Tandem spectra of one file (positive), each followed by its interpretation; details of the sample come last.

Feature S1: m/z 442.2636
86.096 -> I=81 <C5H12N+>
110.073 -> I=134
116.071 -> I=213 <C5H10NO2+>
169.134 -> I=146 <C9H17N2O+>
183.147 -> I=258
197.125 -> I=94 <C5H17N4O4+>
199.069 -> I=172
203.100 -> I=341
211.143 -> I=279 <C11H19N2O2+>
212.102 -> I=105 <C9H14N3O3+>
213.123 -> I=268 <C10H17N2O3+>
217.081 -> I=170 <C8H13N2O5+>
227.104 -> I=80
229.154 -> I=372 <C11H21N2O3+>
231.098 -> I=276 <C9H15N2O5+>
245.076 -> I=154 <C9H13N2O6+>
272.159 -> I=217
324.227 -> I=81
325.187 -> I=83 <C15H25N4O4+>
330.196 -> I=83 <C17H24N5O2+>
367.231 -> I=120 <C18H31N4O4+ (loss of C2H5NO2)>
442.265 -> I=999 <C20H36N5O6+ precursor>
What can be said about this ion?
Best ion formula, uncertain: C20H36N5O6+. The call may need more than this one scan. tR 135 s.

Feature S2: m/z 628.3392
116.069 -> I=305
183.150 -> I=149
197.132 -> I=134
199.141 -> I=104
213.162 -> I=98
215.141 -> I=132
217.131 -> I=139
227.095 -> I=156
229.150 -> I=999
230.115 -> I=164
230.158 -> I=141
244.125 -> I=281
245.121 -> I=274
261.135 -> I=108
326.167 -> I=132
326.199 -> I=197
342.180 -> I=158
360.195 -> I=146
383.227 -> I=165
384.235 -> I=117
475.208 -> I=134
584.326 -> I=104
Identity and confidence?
Fragments with one fitting formula: 116.069 C5H10NO2+. tR 222 s.

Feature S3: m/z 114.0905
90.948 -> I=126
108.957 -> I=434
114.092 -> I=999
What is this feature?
Best ion formula, uncertain: C6H12NO+. This ion alone may not settle the call. tR 286 s.

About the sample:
Organism or sample type: Staphylococcus capitis
Instrument: maXis
Preparation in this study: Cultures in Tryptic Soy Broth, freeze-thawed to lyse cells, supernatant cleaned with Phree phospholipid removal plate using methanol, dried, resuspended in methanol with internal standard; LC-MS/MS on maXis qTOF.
Medium: Tryptic Soy Broth
Setting: healthy human skin isolate
Material: bacterial culture supernatant extract
Extract: methanol
Data set: Staphylococcus healthy skin isolates
Repository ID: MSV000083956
